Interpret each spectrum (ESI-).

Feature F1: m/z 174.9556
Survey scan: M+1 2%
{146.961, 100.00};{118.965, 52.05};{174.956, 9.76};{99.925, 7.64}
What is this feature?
Probably not a sample metabolite as such: calcium adduct ion, CaC3H3O6-. Estimated probability 0.89. Eluted at 207 s. Energy setting: 57.

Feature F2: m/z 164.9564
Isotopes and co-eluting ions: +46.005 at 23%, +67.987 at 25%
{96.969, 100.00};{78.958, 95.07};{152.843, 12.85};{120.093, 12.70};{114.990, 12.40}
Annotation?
Reads as inorganic or metal-containing ion. Estimated probability 0.65. Eluted at 207 s. Energy setting: 57.

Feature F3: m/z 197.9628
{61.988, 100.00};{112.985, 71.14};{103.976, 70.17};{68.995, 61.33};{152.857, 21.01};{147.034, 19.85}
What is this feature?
Probably not a sample metabolite as such: salt cluster ion, C2NO5F3Na-. Estimated probability 0.97. Eluted at 207 s. Energy setting: 57.

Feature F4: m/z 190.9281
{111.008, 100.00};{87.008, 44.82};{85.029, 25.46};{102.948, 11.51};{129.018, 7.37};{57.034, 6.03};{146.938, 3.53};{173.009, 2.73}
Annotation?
Reads as inorganic or metal-containing ion. A better scan would help confirm this. Estimated probability 0.78. The spectrum may be mixed. Eluted at 207 s. Energy setting: 57.

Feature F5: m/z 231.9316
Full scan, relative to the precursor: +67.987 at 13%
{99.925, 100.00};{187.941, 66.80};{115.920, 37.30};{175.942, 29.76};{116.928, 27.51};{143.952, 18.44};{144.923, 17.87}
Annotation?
Reads as inorganic or metal-containing ion. Estimated probability 0.80. Eluted at 208 s. Energy setting: 57.

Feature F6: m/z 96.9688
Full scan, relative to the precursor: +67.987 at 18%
{78.958, 100.00} (CClO2-);{96.969, 11.44} (precursor)
Best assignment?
Tentative composition CH2ClO3-. A better scan would help confirm this. Estimated probability 0.79. Eluted at 208 s. Energy setting: 57.

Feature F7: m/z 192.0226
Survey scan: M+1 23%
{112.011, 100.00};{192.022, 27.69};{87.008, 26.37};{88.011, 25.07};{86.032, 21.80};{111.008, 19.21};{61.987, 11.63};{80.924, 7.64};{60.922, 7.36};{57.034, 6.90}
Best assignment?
Ion formula C6H7O7-; adduct and structure open. What was isolated is the M+1 isotope of that ion. Eluted at 208 s. Energy setting: 57.

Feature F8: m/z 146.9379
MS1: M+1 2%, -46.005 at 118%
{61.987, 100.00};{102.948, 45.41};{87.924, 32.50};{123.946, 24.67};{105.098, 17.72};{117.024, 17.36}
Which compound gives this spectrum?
Reads as inorganic or metal-containing ion. Estimated probability 0.80. Eluted at 208 s. Energy setting: 57.

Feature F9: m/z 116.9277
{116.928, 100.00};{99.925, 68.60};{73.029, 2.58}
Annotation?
Reads as inorganic or metal-containing ion. Estimated probability 0.65. Eluted at 209 s. Energy setting: 57.

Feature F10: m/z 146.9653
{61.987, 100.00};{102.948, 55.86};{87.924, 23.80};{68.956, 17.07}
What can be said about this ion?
Reads as inorganic or metal-containing ion. A better scan would help confirm this. Estimated probability 0.78. The spectrum may be mixed. Eluted at 209 s. Energy setting: 57.

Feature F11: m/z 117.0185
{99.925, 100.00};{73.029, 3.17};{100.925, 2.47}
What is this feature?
Ion formula C4H5O4-; adduct and structure open. The spectrum may be mixed. Eluted at 209 s. Energy setting: 57.

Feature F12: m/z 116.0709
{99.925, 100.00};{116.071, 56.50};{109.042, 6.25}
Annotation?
Tentative composition C5H10NO2-. A better scan would help confirm this. The spectrum may be mixed. Eluted at 210 s. Energy setting: 57.

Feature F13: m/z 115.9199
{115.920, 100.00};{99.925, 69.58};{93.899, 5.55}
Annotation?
Reads as inorganic or metal-containing ion. A better scan would help confirm this. Estimated probability 0.78. The spectrum may be mixed. Eluted at 210 s. Energy setting: 57.

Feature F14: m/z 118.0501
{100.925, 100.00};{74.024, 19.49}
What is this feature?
Ion formula C4H8NO3-; adduct and structure open. A better scan would help confirm this. The spectrum may be mixed. Eluted at 210 s. Energy setting: 57.

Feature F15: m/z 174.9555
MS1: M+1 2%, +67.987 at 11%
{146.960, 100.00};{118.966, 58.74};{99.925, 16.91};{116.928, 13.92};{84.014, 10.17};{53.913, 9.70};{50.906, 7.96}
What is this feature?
Probably not a sample metabolite as such: calcium adduct ion, CaC3H3O6-. Estimated probability 0.89. Eluted at 211 s. Energy setting: 57.

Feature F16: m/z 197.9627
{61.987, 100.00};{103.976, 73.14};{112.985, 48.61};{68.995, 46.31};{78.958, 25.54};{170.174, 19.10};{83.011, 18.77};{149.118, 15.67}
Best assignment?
Probably not a sample metabolite as such: salt cluster ion, C2NO5F3Na-. Estimated probability 0.97. Eluted at 211 s. Energy setting: 57.

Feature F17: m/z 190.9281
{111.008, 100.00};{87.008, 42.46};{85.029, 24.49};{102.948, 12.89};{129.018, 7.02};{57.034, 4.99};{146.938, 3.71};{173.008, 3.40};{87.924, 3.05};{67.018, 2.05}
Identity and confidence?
Reads as inorganic or metal-containing ion. A better scan would help confirm this. Estimated probability 0.78. The spectrum may be mixed. Eluted at 212 s. Energy setting: 57.

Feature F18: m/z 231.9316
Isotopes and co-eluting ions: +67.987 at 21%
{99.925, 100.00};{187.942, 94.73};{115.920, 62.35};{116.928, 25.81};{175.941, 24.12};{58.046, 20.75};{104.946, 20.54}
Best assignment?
Reads as inorganic or metal-containing ion. Estimated probability 0.80. Eluted at 212 s. Energy setting: 57.

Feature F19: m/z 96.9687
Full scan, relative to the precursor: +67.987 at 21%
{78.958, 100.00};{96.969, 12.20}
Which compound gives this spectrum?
Reads as inorganic or metal-containing ion. Estimated probability 0.65. Eluted at 212 s. Energy setting: 57.

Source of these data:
Acquired on: Thermo Q Exactive HF hybrid Orbitrap
Run type: medium control
Dose: 20 µM
Treatment: Ranitidinehydrochloride
Material: bacterial growth medium
Medium: Brain Heart Infusion
Run details: sample source: bacterial growth media
Dataset: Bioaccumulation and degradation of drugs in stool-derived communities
